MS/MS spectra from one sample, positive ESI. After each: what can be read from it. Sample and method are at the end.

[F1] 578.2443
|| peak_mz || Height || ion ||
|| 126.022 || 68 || C2H8NO3S+ ||
|| 145.101 || 7 || C11H13+ ||
|| 159.117 || 12 || C12H15+ ||
|| 199.149 || 11 || C15H19+ ||
|| 208.064 || 100 || C7H14NO4S+ ||
|| 209.066 || 8 ||  ||
|| 209.132 || 13 || C16H17+ ||
|| 213.164 || 25 || C16H21+ ||
|| 227.143 || 14 || C16H19O+ ||
|| 227.180 || 8 || C17H23+ ||
|| 319.240 || 14 ||  ||
|| 337.253 || 54 || C24H33O+ ||
|| 338.256 || 15 ||  ||
|| 462.267 || 18 ||  ||
-> Tentative composition C26H44NO9S2+. Elutes at 3.8 min.

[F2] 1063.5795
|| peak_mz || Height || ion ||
|| 335.237 || 19 ||  ||
|| 460.251 || 65 || C26H38NO4S+ ||
|| 461.254 || 18 ||  ||
|| 478.262 || 45 || C26H40NO5S+ ||
|| 479.265 || 13 ||  ||
|| 496.272 || 47 || C26H42NO6S+ ||
|| 497.275 || 14 ||  ||
|| 514.282 || 74 || C26H44NO7S+ ||
|| 515.287 || 21 ||  ||
|| 516.284 || 6 ||  ||
|| 532.293 || 100 ||  ||
|| 533.296 || 29 ||  ||
|| 534.296 || 9 ||  ||
|| 1063.579 || 22 || C52H91N2O16S2+ (precursor) ||
-> Ion formula C52H91N2O16S2+; adduct and structure open. Likely class: Steroids and steroid derivatives. Elutes at 3.9 min.

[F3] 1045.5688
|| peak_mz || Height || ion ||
|| 335.236 || 35 ||  ||
|| 336.240 || 9 ||  ||
|| 460.251 || 100 || C26H38NO4S+ ||
|| 461.255 || 28 ||  ||
|| 462.253 || 8 ||  ||
|| 478.262 || 72 || C26H40NO5S+ ||
|| 479.265 || 19 ||  ||
|| 496.271 || 67 ||  ||
|| 497.275 || 19 ||  ||
|| 514.283 || 81 || C26H44NO7S+ ||
|| 515.286 || 25 ||  ||
|| 532.293 || 100 ||  ||
|| 533.297 || 27 ||  ||
|| 534.295 || 9 ||  ||
-> Tentative composition C52H89N2O15S2+. Another ion of the same compound would help confirm this. Elutes at 3.9 min.

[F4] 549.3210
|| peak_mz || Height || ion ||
|| 126.023 || 13 || C2H8NO3S+ ||
|| 208.062 || 12 || C13H8N2O+• ||
|| 211.145 || 10 ||  ||
|| 227.142 || 24 ||  ||
|| 235.149 || 14 ||  ||
|| 253.157 || 27 ||  ||
|| 317.226 || 17 || C16H33N2O2S+ ||
|| 335.237 || 100 ||  ||
|| 336.240 || 24 ||  ||
|| 353.248 || 17 || C24H33O2+ ||
|| 460.253 || 42 || C26H38NO4S+ (H11NO4 lost) ||
|| 461.257 || 8 ||  ||
|| 478.259 || 25 ||  ||
|| 516.203 || 10 ||  ||
-> Tentative composition C26H49N2O8S+. The call may need more than this one scan. Elutes at 3.9 min.

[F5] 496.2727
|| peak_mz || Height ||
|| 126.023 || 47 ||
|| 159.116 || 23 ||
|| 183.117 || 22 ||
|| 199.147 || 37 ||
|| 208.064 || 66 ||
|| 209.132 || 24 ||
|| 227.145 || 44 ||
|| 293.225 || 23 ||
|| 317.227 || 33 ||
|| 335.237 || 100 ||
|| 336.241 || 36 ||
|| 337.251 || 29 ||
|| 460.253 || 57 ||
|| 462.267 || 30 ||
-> Ion formula C26H42NO6S+; adduct and structure open. Elutes at 3.9 min.

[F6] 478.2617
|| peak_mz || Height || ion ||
|| 126.022 || 95 || C2H8NO3S+ ||
|| 157.101 || 37 || C12H13+ ||
|| 185.131 || 25 ||  ||
|| 199.148 || 44 || C15H19+ ||
|| 208.064 || 100 || C7H14NO4S+ ||
|| 209.133 || 61 || C16H17+ ||
|| 211.147 || 38 ||  ||
|| 213.163 || 38 || C16H21+ ||
|| 225.164 || 29 || C17H21+ ||
|| 227.143 || 73 || C16H19O+ ||
|| 319.242 || 43 || C24H31+ ||
|| 335.236 || 32 || C24H31O+ ||
|| 337.252 || 74 || C24H33O+ ||
|| 462.267 || 71 ||  ||
-> Tentative composition C26H40NO5S+. Elutes at 4.0 min.

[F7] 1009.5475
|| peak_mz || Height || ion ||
|| 337.253 || 14 ||  ||
|| 351.231 || 7 ||  ||
|| 460.252 || 17 ||  ||
|| 462.267 || 100 || C26H40NO4S+ ||
|| 463.271 || 27 ||  ||
|| 464.269 || 7 ||  ||
|| 476.245 || 18 || C26H38NO5S+ ||
|| 477.248 || 5 ||  ||
|| 480.277 || 37 || C26H42NO5S+ ||
|| 481.281 || 11 ||  ||
|| 494.257 || 15 || C26H40NO6S+ ||
|| 498.288 || 20 || C26H44NO6S+ ||
|| 499.291 || 5 ||  ||
|| 516.299 || 7 ||  ||
-> Tentative composition C52H85N2O13S2+. Another ion of the same compound would help confirm this. Elutes at 4.0 min.

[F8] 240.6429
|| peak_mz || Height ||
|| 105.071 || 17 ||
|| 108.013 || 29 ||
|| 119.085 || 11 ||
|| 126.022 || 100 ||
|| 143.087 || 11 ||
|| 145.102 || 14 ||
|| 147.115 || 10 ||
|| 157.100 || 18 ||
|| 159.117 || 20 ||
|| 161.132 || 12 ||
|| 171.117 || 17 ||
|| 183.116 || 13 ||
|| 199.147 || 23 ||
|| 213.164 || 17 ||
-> No annotation. Elutes at 4.2 min.

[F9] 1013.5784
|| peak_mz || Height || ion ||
|| 208.064 || 12 || C7H14NO4S+ ||
|| 337.253 || 23 ||  ||
|| 338.255 || 5 ||  ||
|| 462.267 || 100 || C26H40NO4S+ ||
|| 463.269 || 29 ||  ||
|| 464.269 || 8 ||  ||
|| 480.279 || 22 ||  ||
|| 481.282 || 6 ||  ||
|| 498.289 || 23 ||  ||
|| 499.287 || 7 ||  ||
|| 500.289 || 3 ||  ||
|| 516.299 || 35 || C26H46NO7S+ ||
|| 517.303 || 10 ||  ||
|| 518.297 || 3 ||  ||
-> Tentative composition C52H89N2O13S2+. Another ion of the same compound would help confirm this. Elutes at 4.2 min.

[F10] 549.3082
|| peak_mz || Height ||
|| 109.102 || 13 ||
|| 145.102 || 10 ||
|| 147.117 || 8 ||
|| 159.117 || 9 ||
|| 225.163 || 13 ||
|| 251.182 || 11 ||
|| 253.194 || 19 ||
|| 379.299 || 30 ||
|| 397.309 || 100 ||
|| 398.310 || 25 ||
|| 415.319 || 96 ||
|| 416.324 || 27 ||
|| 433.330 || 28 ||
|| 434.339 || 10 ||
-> Ion formula C27H49O9S+; adduct and structure open. This scan alone may not settle the call. Some main peaks are unassigned, so the spectrum may be mixed. Elutes at 4.2 min.

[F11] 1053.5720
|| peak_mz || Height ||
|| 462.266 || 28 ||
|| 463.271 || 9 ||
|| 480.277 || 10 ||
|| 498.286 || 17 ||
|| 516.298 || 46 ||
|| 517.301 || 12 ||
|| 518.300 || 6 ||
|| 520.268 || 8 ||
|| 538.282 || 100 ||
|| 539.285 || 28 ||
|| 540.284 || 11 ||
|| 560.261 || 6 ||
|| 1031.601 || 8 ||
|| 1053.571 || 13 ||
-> Ion formula C52H90N2NaO14S2+; adduct and structure open. Some main peaks are unassigned, so the spectrum may be mixed. Elutes at 4.2 min.

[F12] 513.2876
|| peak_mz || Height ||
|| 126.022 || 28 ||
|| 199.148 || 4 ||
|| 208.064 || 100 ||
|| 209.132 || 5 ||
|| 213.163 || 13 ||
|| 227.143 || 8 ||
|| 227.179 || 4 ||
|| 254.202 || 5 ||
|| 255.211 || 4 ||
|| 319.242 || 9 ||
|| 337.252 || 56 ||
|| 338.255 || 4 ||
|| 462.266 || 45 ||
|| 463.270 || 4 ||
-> Ion formula C27H45O7S+; adduct and structure open. This scan alone may not settle the call. Some main peaks are unassigned, so the spectrum may be mixed. Elutes at 4.2 min.

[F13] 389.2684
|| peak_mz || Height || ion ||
|| 119.085 || 38 || C9H11+ ||
|| 145.102 || 38 ||  ||
|| 159.116 || 40 || C12H15+ ||
|| 169.101 || 40 || C13H13+ ||
|| 197.133 || 39 || C15H17+ ||
|| 199.149 || 38 || C15H19+ ||
|| 211.148 || 74 || C16H19+ ||
|| 225.164 || 36 || C17H21+ ||
|| 229.159 || 62 || C16H21O+ ||
|| 247.171 || 54 ||  ||
|| 311.200 || 46 || C21H27O2+ (C3H10O2 lost) ||
|| 335.237 || 51 || C24H31O+ (3 H2O lost) ||
|| 353.248 || 100 || C24H33O2+ (2 H2O lost) ||
|| 371.257 || 56 || C24H35O3+ (H2O lost) ||
-> Likely CC(CCC(=O)O)C1CCC2C3C(O)C(O)C4CC(O)CCC4(C)C3CC(O)C12C or a close isomer (C24H40O6, [M+H-2H2O]+). Likely class: Steroids and steroid derivatives. Elutes at 4.3 min.
Structure candidates, most likely first: 3beta,7alpha,12alpha-Trihydroxychol-5-en-24-oic Acid, CC(CCC(=O)O)C1CCC2C3C(O)C=C4CC(O)CCC4(C)C3CC(O)C12C as [M+H-H2O]+, p=11%; CC(CCC(=O)O)C1CCC2C3C(O)C(O)C4CC(O)CCC4(C)C3CC(O)C12C as [M+H-2H2O]+, p=5%; CC(CCC(=O)O)C1CCC2C3C(=O)C(O)C4CC(O)CCC4(C)C3CCC12C as [M+H-H2O]+, p=4%; none of these, p=80%

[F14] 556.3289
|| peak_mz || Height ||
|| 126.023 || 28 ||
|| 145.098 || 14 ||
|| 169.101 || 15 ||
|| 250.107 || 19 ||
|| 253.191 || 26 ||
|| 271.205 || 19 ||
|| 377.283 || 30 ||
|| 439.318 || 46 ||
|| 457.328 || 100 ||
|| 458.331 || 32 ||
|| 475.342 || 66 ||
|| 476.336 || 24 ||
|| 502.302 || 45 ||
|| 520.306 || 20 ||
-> Ion formula C29H50NO7S+; adduct and structure open. This scan alone may not settle the call. Elutes at 4.3 min.

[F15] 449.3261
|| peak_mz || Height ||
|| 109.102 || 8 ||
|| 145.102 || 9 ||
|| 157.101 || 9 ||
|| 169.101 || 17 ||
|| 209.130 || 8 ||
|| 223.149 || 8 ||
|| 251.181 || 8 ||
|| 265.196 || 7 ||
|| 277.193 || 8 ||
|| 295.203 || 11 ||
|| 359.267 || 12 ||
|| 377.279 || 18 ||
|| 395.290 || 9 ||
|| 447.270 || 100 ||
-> Tentative composition C27H45O5+. Some main peaks are unassigned, so the spectrum may be mixed. Elutes at 4.4 min.

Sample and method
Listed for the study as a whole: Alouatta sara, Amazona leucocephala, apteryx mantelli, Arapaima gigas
Acquired on: maXis
Extract: methanol (100%)
Material: gall bladder
Order: charadriiformes
Method: positive ESI, C18, maXis qTOF
Data set: BileAcid - AnimalExtracts 88 positive
